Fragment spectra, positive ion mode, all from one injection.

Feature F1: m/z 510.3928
{"moz": [184.0734, 104.1070, 508.3770, 510.3920, 124.9995, 240.0982, 181.0260, 86.0963, 185.0778, 105.1103, 341.3051, 166.0618, 143.0097], "relInt": [100, 87, 78, 64, 29, 21, 14, 10, 6, 5, 3, 3, 2], "assignment": ["", "C5H14NO+", "", "precursor", "C2H6O4P+", "C8H19NO5P+", "C5H10O5P+", "C5H12N+", "", "", "", "", ""]}
ID: Ion C26H57NO6P+, likely [M+H]+ of C26H56NO6P; structure open. Estimated probability 0.98. Elutes at 470 s.

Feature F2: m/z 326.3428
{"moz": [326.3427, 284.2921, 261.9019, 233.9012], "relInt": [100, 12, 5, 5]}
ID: Composition C21H44NO+; not identified further. This scan alone may not settle the call. Elutes at 582 s.

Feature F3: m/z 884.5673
{"moz": [581.4944, 279.2692, 582.4986, 188.0922, 359.2578, 560.2800, 627.5362, 800.5263, 280.2715, 583.5000, 220.0360, 884.5649, 206.1008, 152.0695], "relInt": [100, 55, 50, 28, 19, 18, 15, 12, 11, 10, 10, 9, 8, 8], "assignment": ["C39H65O3+", "C19H35O+", "", "C8H14NO4+", "C23H35O3+", "C23H47NO12P+", "C41H71O4+", "", "", "", "C7H11NO5P+", "precursor", "C8H16NO5+", "C8H10NO2+"]}
ID: Ion C47H83NO12P+, likely [M+H]+ of C47H82NO12P; structure open. Estimated probability 0.78. Elutes at 618 s.
Ranked candidates for C47H82NO12P [M+H]+: CCC=CCC=CCC=CCC=CCC=CCCCC(=O)OC(COC=CCCCCCCCCCCCCCC)COP(=O)(O)OCCNCC1(O)OCC(O)C(O)C1O (in silico), p=0.17; other, p=0.83

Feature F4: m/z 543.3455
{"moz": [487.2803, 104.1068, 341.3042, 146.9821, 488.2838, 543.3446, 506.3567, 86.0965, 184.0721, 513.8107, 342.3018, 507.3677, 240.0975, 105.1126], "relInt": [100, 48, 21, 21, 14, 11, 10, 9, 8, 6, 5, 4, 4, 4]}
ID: Neutral losses: C4H8 to 487.2803. Fragments with one fitting formula: 104.1068 C5H14NO+, 86.0965 C5H12N+. Commonly read as 104.1068 (choline), though other structures fit. Elutes at 460 s.

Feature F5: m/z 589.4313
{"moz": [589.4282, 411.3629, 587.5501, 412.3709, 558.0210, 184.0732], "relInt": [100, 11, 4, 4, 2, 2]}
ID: Composition C30H62NaO9+; not identified further. Another ion of the same compound would help confirm this. Elutes at 510 s.

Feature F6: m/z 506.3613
{"moz": [104.1069, 184.0732, 506.3622, 125.0000, 86.0956, 181.0270, 185.0753, 240.0983, 363.2837, 105.1113], "relInt": [100, 73, 35, 29, 17, 15, 7, 7, 5, 5], "assignment": ["C5H14NO+", "", "precursor", "C2H6O4P+", "C5H12N+", "", "", "C8H19NO5P+", "", ""]}
ID: A weak lead: LPC O-18:2, C26H52NO6P, [M+H]+. Estimated probability 0.51. Elutes at 445 s.

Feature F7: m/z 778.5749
{"moz": [184.0734, 387.2905, 388.2904, 392.2929, 307.3016, 185.0782, 637.5506, 146.9807, 389.3040, 339.2909, 393.2979, 294.3191, 145.0976, 633.5811], "relInt": [100, 53, 15, 13, 7, 7, 6, 5, 4, 4, 3, 3, 3, 3], "assignment": ["", "C25H39O3+", "", "", "", "", "", "", "", "", "", "", "", ""]}
ID: Best ion formula, uncertain: C45H81NO7P+. Class: Glycerophospholipids. Estimated probability 0.82. Elutes at 569 s.

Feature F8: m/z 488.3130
{"moz": [445.2692, 176.9931, 446.2740, 427.2636, 488.3153, 195.0025, 228.9787, 461.2370, 365.3037, 479.2372, 210.9708, 366.3108, 290.9359], "relInt": [100, 34, 27, 10, 9, 9, 6, 6, 5, 4, 4, 4, 4], "assignment": ["C21H43NaO6P+ (C2H5N lost)", "C3H7NaO5P+", "", "", "precursor", "C3H9NaO6P+", "", "", "C21H42NaO3+", "", "", "", ""]}
ID: Probably LPE O-18:1, C23H48NO6P, as [M+Na]+. Estimated probability 0.71. Elutes at 467 s.

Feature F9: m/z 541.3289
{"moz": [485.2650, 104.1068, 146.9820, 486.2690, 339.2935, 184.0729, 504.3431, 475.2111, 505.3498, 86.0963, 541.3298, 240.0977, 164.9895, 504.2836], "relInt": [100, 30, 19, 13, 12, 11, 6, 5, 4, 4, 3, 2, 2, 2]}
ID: Neutral losses: C4H8 to 485.2650. Fragments with one fitting formula: 104.1068 C5H14NO+. Commonly read as 104.1068 (choline), though other structures fit. Elutes at 432 s.

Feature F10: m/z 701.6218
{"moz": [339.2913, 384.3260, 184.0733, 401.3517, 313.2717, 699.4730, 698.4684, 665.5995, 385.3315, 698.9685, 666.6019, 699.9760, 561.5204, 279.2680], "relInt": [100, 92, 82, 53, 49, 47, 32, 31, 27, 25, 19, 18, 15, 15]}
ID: Neutral losses: 2 H2O to 665.5995. Elutes at 577 s.

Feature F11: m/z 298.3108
{"moz": [298.3113, 256.2634, 257.2689, 102.0908, 238.2526, 116.0999, 97.1053, 258.2680], "relInt": [100, 56, 13, 6, 4, 3, 2, 2], "assignment": ["precursor", "C16H34NO+ (C3H6 lost)", "", "C5H12NO+", "C16H32N+ (C3H8O lost)", "", "", ""]}
ID: Ion C19H40NO+, likely [M+H]+ of C19H39NO; structure open. Estimated probability 0.87. Elutes at 556 s.

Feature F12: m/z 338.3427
{"moz": [338.3419, 135.1168, 97.1012, 83.0855, 114.0910, 149.1324, 121.1010, 107.0853, 100.0756, 109.1012, 97.0646, 111.0803, 128.1069, 95.0856], "relInt": [100, 100, 95, 87, 72, 66, 66, 63, 56, 55, 55, 54, 53, 51], "assignment": ["precursor", "C10H15+", "C7H13+", "C6H11+", "C6H12NO+", "C11H17+", "C9H13+", "C8H11+", "C5H10NO+", "C8H13+", "C6H9O+", "C7H11O+", "C7H14NO+", "C7H11+"]}
ID: Ion C22H44NO+, likely [M+H]+ of C22H43NO; structure open. Estimated probability 0.97. Elutes at 585 s.

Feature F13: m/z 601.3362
{"moz": [341.3058, 342.3101, 155.0096, 261.0362, 343.3089, 335.0764, 173.0218, 421.2704], "relInt": [100, 21, 16, 3, 3, 3, 3, 2], "assignment": ["C21H41O3+", "", "C3H8O5P+", "", "", "", "", ""]}
ID: Probably LPI 18:0, C27H53O12P, as [M+H]+. Estimated probability 0.78. Elutes at 446 s.

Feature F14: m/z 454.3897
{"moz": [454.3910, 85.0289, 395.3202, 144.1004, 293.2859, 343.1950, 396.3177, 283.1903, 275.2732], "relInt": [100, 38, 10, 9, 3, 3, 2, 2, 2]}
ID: Fragments with one fitting formula: 85.0289 C4H5O2+. Tentative formulas, best first: C27H52NO4+ 0.32. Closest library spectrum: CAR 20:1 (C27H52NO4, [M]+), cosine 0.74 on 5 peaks; too weak to name it. Elutes at 487 s.

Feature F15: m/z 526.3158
{"moz": [184.0733, 341.3051, 342.3103, 354.3016, 155.0103, 185.0768, 173.0210, 88.0388, 98.9837, 124.9987, 86.0966], "relInt": [100, 62, 18, 8, 7, 7, 6, 5, 4, 3, 2], "assignment": ["", "C21H41O3+", "", "C21H40NO3+", "C3H8O5P+", "", "C3H10O6P+", "C3H6NO2+", "H4O4P+", "", ""]}
ID: A weak lead: LPS 18:0, C24H48NO9P, [M+H]+. Estimated probability 0.58. Elutes at 451 s.

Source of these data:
Source given for the study: food metagenome
Instrument: maXis
Study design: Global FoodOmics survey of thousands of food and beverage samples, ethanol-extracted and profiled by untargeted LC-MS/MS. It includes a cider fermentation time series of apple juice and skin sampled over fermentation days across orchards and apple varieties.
Extract: ethanol-water
Material: food
Method: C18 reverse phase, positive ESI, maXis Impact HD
Data set: GFOP - Food - Plate1-26;28
